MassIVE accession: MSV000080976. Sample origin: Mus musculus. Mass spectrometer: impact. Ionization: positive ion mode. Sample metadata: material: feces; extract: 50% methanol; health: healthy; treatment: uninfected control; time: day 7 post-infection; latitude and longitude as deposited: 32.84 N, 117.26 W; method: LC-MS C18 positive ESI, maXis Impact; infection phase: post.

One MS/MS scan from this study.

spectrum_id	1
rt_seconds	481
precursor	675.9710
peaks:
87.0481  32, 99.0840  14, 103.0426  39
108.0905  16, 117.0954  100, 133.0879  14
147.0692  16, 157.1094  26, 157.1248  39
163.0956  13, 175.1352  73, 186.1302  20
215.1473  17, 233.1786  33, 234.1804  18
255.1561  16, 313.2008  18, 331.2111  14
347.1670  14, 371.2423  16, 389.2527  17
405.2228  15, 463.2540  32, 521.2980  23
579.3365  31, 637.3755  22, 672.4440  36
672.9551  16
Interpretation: No annotation.
